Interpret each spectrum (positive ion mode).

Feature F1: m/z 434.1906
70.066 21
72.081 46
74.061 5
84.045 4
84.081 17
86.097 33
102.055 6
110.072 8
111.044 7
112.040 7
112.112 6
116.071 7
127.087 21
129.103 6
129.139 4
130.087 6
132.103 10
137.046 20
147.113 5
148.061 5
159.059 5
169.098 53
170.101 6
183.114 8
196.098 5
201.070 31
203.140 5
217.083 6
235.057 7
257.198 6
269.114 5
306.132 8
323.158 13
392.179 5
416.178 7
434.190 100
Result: Likely formula C17H31N5O4S2 ([M+H]+, ion C17H32N5O4S2+). This scan alone may not settle the call. Estimated probability 0.81. Eluted at 0.4 min.
Fragment ions: 434.190: C17H32N5O4S2+ precursor | 392.179: C15H30N5O3S2+ | 323.158: C12H27N4O2S2+ | 306.132: C12H24N3O2S2+ | 269.114: C13H21N2S2+ | 257.198: C12H25N4O2+ | 217.083: C9H17N2S2+ | 203.140: C9H19N2O3+ | 196.098: C10H14NO3+ | 183.114: C9H15N2O2+ | 169.098: C8H13N2O2+ | 159.059: C6H11N2OS+ | 148.061: C5H10NO4+ | 147.113: C6H15N2O2+ | 132.103: C6H14NO2+ | 130.087: C6H12NO2+ | 129.139: C7H17N2+ | 129.103: C6H13N2O+ | 127.087: C6H11N2O+ | 116.071: C5H10NO2+ | 112.112: C7H14N+ | 112.040: C5H6NO2+ | 111.044: C6H7O2+ | 110.072: C5H8N3+ | 102.055: C4H8NO2+ | 86.097: C5H12N+ | 84.081: C5H10N+ | 84.045: C4H6NO+ | 74.061: C3H8NO+ | 72.081: C4H10N+ | 70.066: C4H8N+

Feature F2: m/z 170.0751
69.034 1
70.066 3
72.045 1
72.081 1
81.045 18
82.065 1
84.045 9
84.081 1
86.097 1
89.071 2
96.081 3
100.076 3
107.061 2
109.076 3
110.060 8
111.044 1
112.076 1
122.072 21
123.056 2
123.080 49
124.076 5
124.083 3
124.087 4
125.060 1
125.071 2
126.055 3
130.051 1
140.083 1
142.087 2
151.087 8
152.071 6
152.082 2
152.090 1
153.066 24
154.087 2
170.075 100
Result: Likely 2-methyl-5-(methylsulfanylmethyl)pyrimidin-4-amine, CSCc1cnc(C)nc1N (C7H11N3S, [M+H]+). Estimated probability 0.73. Eluted at 0.4 min.
Fragment ions: 170.075: C7H12N3S+ precursor | 124.087: C6H10N3+ | 123.080: C6H9N3+• | 122.072: C6H8N3+ | 109.076: C6H9N2+ | 107.061: C6H7N2+ | 96.081: C6H10N+ | 81.045: C4H5N2+ | 70.066: C4H8N+
Chance of each structure for C7H11N3S [M+H]+: 2-methyl-5-(methylsulfanylmethyl)pyrimidin-4-amine, CSCc1cnc(C)nc1N (0.73) | none of these (0.27)

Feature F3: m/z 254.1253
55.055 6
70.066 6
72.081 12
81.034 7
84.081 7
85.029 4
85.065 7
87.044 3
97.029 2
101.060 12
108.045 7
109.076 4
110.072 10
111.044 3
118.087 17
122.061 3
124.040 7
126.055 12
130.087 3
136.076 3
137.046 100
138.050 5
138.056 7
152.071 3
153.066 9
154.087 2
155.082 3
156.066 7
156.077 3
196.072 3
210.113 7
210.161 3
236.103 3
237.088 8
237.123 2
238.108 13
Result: [M+NH4]+ of C10H12N4O3; a weak lead is Didanosine, O=c1nc[nH]c2c1ncn2C1CCC(CO)O1 or something close to it. This scan alone may not settle the call. Estimated probability 0.68. Eluted at 0.3 min.
Fragment ions: 156.066: C7H10NO3+ | 153.066: C7H9N2O2+ | 138.056: C7H8NO2+ | 137.046: C5H5N4O+ | 126.055: C6H8NO2+ | 124.040: C6H6NO2+ | 118.087: C5H12NO2+ | 110.072: C5H8N3+ | 109.076: C6H9N2+ | 108.045: C6H6NO+ | 101.060: C5H9O2+ | 85.065: C5H9O+ | 84.081: C5H10N+ | 81.034: C5H5O+ | 72.081: C4H10N+ | 70.066: C4H8N+ | 55.055: C4H7+
Chance of each structure for C10H12N4O3 [M+NH4]+: Didanosine, O=c1nc[nH]c2c1ncn2C1CCC(CO)O1 (0.29) | none of these (0.71)

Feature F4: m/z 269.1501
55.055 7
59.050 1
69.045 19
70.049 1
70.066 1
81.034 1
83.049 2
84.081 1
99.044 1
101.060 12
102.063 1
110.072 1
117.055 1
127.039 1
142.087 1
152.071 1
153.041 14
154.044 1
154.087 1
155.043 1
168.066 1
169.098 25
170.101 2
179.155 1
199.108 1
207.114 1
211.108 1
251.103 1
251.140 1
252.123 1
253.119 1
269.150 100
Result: Best ion formula, uncertain: C13H21N2O4+. Estimated probability 0.69. Eluted at 0.5 min.
Fragment ions: 269.150: C13H21N2O4+ precursor | 252.123: C13H18NO4+ | 251.140: C13H19N2O3+ | 211.108: C10H15N2O3+ | 207.114: C11H15N2O2+ | 169.098: C8H13N2O2+ | 152.071: C8H10NO2+ | 142.087: C7H12NO2+ | 117.055: C5H9O3+ | 101.060: C5H9O2+ | 99.044: C5H7O2+ | 83.049: C5H7O+ | 70.066: C4H8N+ | 69.045: C3H5N2+ | 55.055: C4H7+
Chance of each structure for C13H21N2O4 [M]+: O=C(O)CCCCn1cc[n+](CCCCC(=O)O)c1 (in silico) (0.17) | none of these (0.83)

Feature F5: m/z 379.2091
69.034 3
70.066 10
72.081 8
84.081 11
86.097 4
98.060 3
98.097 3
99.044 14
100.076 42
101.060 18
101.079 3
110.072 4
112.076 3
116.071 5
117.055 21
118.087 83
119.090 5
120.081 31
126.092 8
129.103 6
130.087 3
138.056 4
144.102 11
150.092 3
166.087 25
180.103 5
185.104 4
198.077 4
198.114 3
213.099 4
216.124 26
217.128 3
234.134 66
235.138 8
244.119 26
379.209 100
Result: Best ion formula, uncertain: C16H31N2O8+. Estimated probability 0.60. Eluted at 0.5 min.
Fragment ions: 379.209: C16H31N2O8+ precursor | 244.119: C11H18NO5+ | 234.134: C10H20NO5+ | 216.124: C10H18NO4+ | 198.114: C10H16NO3+ | 198.077: C9H12NO4+ | 180.103: C10H14NO2+ | 166.087: C9H12NO2+ | 144.102: C7H14NO2+ | 138.056: C7H8NO2+ | 130.087: C6H12NO2+ | 129.103: C6H13N2O+ | 126.092: C7H12NO+ | 120.081: C8H10N+ | 118.087: C5H12NO2+ | 117.055: C5H9O3+ | 116.071: C5H10NO2+ | 101.060: C5H9O2+ | 100.076: C5H10NO+ | 99.044: C5H7O2+ | 98.060: C5H8NO+ | 86.097: C5H12N+ | 84.081: C5H10N+ | 72.081: C4H10N+ | 70.066: C4H8N+ | 69.034: C4H5O+

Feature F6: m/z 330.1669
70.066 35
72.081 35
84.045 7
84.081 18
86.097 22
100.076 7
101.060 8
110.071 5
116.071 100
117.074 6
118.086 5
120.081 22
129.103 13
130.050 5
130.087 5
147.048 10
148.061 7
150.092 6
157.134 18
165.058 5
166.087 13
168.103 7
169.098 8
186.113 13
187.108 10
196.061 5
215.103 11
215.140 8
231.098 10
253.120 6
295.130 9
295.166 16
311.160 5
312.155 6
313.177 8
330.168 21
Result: Likely formula C14H23N3O6 ([M+H]+, ion C14H24N3O6+). This scan alone may not settle the call. Estimated probability 0.92. Eluted at 0.5 min.
Fragment ions: 330.168: C14H24N3O6+ precursor | 295.130: C14H19N2O5+ | 253.120: C12H17N2O4+ | 231.098: C9H15N2O5+ | 215.140: C10H19N2O3+ | 215.103: C9H15N2O4+ | 196.061: C9H10NO4+ | 187.108: C8H15N2O3+ | 186.113: C9H16NO3+ | 169.098: C8H13N2O2+ | 168.103: C9H14NO2+ | 166.087: C9H12NO2+ | 157.134: C8H17N2O+ | 150.092: C9H12NO+ | 148.061: C5H10NO4+ | 130.087: C6H12NO2+ | 130.050: C5H8NO3+ | 129.103: C6H13N2O+ | 120.081: C8H10N+ | 118.086: C5H12NO2+ | 116.071: C5H10NO2+ | 110.071: C5H8N3+ | 101.060: C5H9O2+ | 100.076: C5H10NO+ | 86.097: C5H12N+ | 84.081: C5H10N+ | 84.045: C4H6NO+ | 72.081: C4H10N+ | 70.066: C4H8N+
Chance of each structure for C14H23N3O6 [M+H]+: Asp-Pro-Val, CC(C)C(NC(=O)C1CCCN1C(=O)C(N)CC(=O)O)C(=O)O (0.23) | Pro-Asp-Val, CC(C)C(NC(=O)C(CC(=O)O)NC(=O)C1CCCN1)C(=O)O (0.10) | Asp-Val-Pro, CC(C)C(NC(=O)C(N)CC(=O)O)C(=O)N1CCCC1C(=O)O (0.04) | none of these (0.63)

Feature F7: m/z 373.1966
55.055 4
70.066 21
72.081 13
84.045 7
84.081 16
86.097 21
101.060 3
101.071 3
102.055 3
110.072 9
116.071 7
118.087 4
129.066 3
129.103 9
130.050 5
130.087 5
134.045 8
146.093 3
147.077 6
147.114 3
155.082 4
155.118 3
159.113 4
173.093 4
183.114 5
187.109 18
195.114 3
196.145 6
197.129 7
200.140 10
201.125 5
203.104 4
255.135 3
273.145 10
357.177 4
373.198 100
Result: Low-mass fragments fit 173.093 C7H13N2O3+, 159.113 C7H15N2O2+, 155.118 C8H15N2O+, 155.082 C7H11N2O2+, 147.114 C6H15N2O2+, 147.077 C5H11N2O3+, 146.093 C5H12N3O2+, 130.087 C6H12NO2+, 130.050 C5H8NO3+, 129.103 C6H13N2O+, 129.066 C5H9N2O2+, 118.087 C5H12NO2+, 116.071 C5H10NO2+, 110.072 C5H8N3+, 102.055 C4H8NO2+, 101.071 C4H9N2O+, 101.060 C5H9O2+, 86.097 C5H12N+, 84.081 C5H10N+, 84.045 C4H6NO+, 72.081 C4H10N+, 70.066 C4H8N+, 55.055 C4H7+. Commonly read as 110.072 (histidine immonium), 86.097 (leucine or isoleucine immonium), 84.081 (lysine or pipecolate immonium), though other structures fit. Eluted at 0.5 min.

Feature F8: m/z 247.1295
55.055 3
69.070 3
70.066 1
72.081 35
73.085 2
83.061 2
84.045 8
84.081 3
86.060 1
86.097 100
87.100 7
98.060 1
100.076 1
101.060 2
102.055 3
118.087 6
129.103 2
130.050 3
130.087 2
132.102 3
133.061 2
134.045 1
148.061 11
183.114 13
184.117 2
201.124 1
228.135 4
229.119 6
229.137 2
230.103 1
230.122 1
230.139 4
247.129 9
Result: Likely formula C10H18N2O5 ([M+H]+, ion C10H19N2O5+). Class: Carboxylic acids and derivatives. Estimated probability 1.00. Eluted at 0.3 min.
Fragment ions: 247.129: C10H19N2O5+ precursor | 229.119: C10H17N2O4+ | 183.114: C9H15N2O2+ | 148.061: C5H10NO4+ | 118.087: C5H12NO2+ | 86.097: C5H12N+ | 84.045: C4H6NO+ | 72.081: C4H10N+
Chance of each structure for C10H18N2O5 [M+H]+: Ile-Asp, CCC(C)C(N)C(=O)NC(CC(=O)O)C(=O)O (0.13) | Leu-Asp, CC(C)CC(N)C(=O)NC(CC(=O)O)C(=O)O (0.11) | Asp-Ile, CCC(C)C(NC(=O)C(N)CC(=O)O)C(=O)O (0.07) | none of these (0.69)

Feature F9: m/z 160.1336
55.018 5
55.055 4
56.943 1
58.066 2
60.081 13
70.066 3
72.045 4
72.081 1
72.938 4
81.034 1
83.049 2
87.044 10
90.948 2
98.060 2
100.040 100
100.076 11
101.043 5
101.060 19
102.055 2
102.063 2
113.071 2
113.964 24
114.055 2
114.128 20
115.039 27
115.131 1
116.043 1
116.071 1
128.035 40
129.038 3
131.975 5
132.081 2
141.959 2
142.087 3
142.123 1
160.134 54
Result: Best ion formula, uncertain: C8H18NO2+. Much of the strong signal is not assigned to this ion. Eluted at 0.5 min.

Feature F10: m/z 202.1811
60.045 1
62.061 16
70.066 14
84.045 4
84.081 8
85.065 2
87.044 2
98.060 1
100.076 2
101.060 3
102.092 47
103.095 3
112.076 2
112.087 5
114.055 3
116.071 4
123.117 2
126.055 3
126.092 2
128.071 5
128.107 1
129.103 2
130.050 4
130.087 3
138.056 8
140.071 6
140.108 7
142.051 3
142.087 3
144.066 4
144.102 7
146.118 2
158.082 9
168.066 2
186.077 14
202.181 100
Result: Best ion formula, uncertain: C11H24NO2+. Estimated probability 0.80. Eluted at 0.3 min.
Fragment ions: 202.181: C11H24NO2+ precursor | 144.102: C7H14NO2+ | 140.108: C8H14NO+ | 130.087: C6H12NO2+ | 123.117: C9H15+ | 116.071: C5H10NO2+ | 102.092: C5H12NO+ | 101.060: C5H9O2+ | 100.076: C5H10NO+ | 85.065: C5H9O+ | 84.081: C5H10N+ | 84.045: C4H6NO+ | 70.066: C4H8N+ | 62.061: C2H8NO+

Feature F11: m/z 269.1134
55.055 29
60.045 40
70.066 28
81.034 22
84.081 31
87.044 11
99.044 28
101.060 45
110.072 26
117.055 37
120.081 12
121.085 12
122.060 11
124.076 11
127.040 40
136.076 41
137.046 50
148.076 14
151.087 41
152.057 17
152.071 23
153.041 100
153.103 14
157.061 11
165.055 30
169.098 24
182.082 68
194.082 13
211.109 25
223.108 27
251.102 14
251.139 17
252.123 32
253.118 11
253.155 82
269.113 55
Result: The ion is C12H17N2O5+. Estimated probability 0.90. Eluted at 0.4 min.
Fragment ions: 269.113: C12H17N2O5+ precursor | 223.108: C11H15N2O3+ | 211.109: C10H15N2O3+ | 194.082: C10H12NO3+ | 182.082: C9H12NO3+ | 169.098: C8H13N2O2+ | 165.055: C9H9O3+ | 157.061: C6H9N2O3+ | 153.103: C8H13N2O+ | 152.071: C8H10NO2+ | 151.087: C8H11N2O+ | 148.076: C9H10NO+ | 136.076: C8H10NO+ | 127.040: C6H7O3+ | 124.076: C7H10NO+ | 122.060: C7H8NO+ | 120.081: C8H10N+ | 117.055: C5H9O3+ | 101.060: C5H9O2+ | 99.044: C5H7O2+ | 87.044: C4H7O2+ | 84.081: C5H10N+ | 81.034: C5H5O+ | 70.066: C4H8N+ | 60.045: C2H6NO+ | 55.055: C4H7+

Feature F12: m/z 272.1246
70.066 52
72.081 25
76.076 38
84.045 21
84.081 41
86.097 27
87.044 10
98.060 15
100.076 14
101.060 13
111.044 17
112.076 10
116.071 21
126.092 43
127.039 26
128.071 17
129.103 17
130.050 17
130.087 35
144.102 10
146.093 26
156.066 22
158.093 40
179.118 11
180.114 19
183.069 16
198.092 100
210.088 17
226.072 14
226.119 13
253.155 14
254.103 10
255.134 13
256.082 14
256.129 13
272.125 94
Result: Best ion formula, uncertain: C11H18N3O5+. Estimated probability 0.55. Eluted at 0.5 min.
Fragment ions: 272.125: C11H18N3O5+ precursor | 226.119: C10H16N3O3+ | 226.072: C10H12NO5+ | 210.088: C9H12N3O3+ | 180.114: C9H14N3O+ | 179.118: C10H15N2O+ | 158.093: C6H12N3O2+ | 156.066: C7H10NO3+ | 146.093: C5H12N3O2+ | 144.102: C7H14NO2+ | 130.087: C6H12NO2+ | 130.050: C5H8NO3+ | 129.103: C6H13N2O+ | 128.071: C6H10NO2+ | 127.039: C6H7O3+ | 126.092: C7H12NO+ | 116.071: C5H10NO2+ | 112.076: C6H10NO+ | 111.044: C6H7O2+ | 101.060: C5H9O2+ | 100.076: C5H10NO+ | 98.060: C5H8NO+ | 87.044: C4H7O2+ | 86.097: C5H12N+ | 84.081: C5H10N+ | 84.045: C4H6NO+ | 76.076: C3H10NO+ | 72.081: C4H10N+ | 70.066: C4H8N+

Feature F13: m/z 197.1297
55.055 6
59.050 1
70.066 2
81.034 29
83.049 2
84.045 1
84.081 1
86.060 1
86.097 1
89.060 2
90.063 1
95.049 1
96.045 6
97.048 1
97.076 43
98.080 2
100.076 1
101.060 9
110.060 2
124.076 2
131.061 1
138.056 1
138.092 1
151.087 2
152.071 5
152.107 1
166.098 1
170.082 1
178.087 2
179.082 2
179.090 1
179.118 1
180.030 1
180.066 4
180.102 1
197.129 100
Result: Best ion formula, uncertain: C10H17N2O2+. Estimated probability 0.59. Eluted at 0.5 min.
Fragment ions: 197.129: C10H17N2O2+ precursor | 152.071: C8H10NO2+ | 124.076: C7H10NO+ | 101.060: C5H9O2+ | 97.076: C5H9N2+ | 96.045: C5H6NO+ | 83.049: C5H7O+ | 81.034: C5H5O+ | 70.066: C4H8N+ | 55.055: C4H7+

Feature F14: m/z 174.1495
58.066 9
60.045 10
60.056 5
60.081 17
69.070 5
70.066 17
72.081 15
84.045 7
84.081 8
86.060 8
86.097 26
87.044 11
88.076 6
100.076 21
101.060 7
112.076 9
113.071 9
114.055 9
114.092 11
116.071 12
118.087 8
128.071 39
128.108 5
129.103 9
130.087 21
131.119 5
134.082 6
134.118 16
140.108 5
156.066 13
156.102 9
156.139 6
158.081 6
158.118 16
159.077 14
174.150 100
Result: The ion is C9H20NO2+. Estimated probability 0.94. Eluted at 0.4 min.
Fragment ions: 174.150: C9H20NO2+ precursor | 158.118: C8H16NO2+ | 156.139: C9H18NO+ | 140.108: C8H14NO+ | 134.118: C6H16NO2+ | 130.087: C6H12NO2+ | 128.108: C7H14NO+ | 118.087: C5H12NO2+ | 116.071: C5H10NO2+ | 114.092: C6H12NO+ | 112.076: C6H10NO+ | 101.060: C5H9O2+ | 100.076: C5H10NO+ | 88.076: C4H10NO+ | 87.044: C4H7O2+ | 86.097: C5H12N+ | 86.060: C4H8NO+ | 84.081: C5H10N+ | 84.045: C4H6NO+ | 72.081: C4H10N+ | 70.066: C4H8N+ | 69.070: C5H9+ | 60.081: C3H10N+ | 60.045: C2H6NO+ | 58.066: C3H8N+

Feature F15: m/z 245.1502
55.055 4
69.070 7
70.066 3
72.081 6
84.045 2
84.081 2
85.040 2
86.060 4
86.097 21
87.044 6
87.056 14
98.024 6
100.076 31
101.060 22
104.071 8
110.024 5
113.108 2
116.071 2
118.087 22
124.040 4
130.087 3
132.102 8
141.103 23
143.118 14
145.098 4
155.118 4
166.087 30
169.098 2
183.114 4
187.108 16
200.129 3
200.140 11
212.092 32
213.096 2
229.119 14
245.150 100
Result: The ion is C11H21N2O4+. Class: Carboxylic acids and derivatives. Estimated probability 0.99. Eluted at 0.5 min.
Fragment ions: 245.150: C11H21N2O4+ precursor | 229.119: C10H17N2O4+ | 200.129: C10H18NO3+ | 187.108: C8H15N2O3+ | 183.114: C9H15N2O2+ | 169.098: C8H13N2O2+ | 166.087: C9H12NO2+ | 155.118: C8H15N2O+ | 145.098: C6H13N2O2+ | 143.118: C7H15N2O+ | 141.103: C7H13N2O+ | 132.102: C6H14NO2+ | 130.087: C6H12NO2+ | 124.040: C6H6NO2+ | 118.087: C5H12NO2+ | 116.071: C5H10NO2+ | 113.108: C6H13N2+ | 110.024: C5H4NO2+ | 104.071: C4H10NO2+ | 101.060: C5H9O2+ | 100.076: C5H10NO+ | 98.024: C4H4NO2+ | 87.056: C3H7N2O+ | 87.044: C4H7O2+ | 86.097: C5H12N+ | 86.060: C4H8NO+ | 85.040: C3H5N2O+ | 84.081: C5H10N+ | 84.045: C4H6NO+ | 72.081: C4H10N+ | 70.066: C4H8N+ | 69.070: C5H9+ | 55.055: C4H7+

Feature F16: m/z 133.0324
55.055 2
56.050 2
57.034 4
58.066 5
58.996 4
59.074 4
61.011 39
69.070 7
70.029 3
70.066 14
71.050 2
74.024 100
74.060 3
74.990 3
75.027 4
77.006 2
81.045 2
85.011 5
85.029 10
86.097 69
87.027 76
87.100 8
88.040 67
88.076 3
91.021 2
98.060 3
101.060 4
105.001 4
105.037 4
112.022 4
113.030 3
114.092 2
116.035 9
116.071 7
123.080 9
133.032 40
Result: Neutral losses: CH2O2 to 87.027, CH4S to 85.029. Low-mass fragments fit 85.029 C4H5O2+, 69.070 C5H9+. Eluted at 0.3 min.

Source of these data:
Sample origin: Homo sapiens
Acquired on: Q Exactive
This injection: material: feces; method: Q Exactive, C18 reverse phase, positive mode; material form: aqueous; treatment: vegan diet; extract: methanol-water (1:1)
Title: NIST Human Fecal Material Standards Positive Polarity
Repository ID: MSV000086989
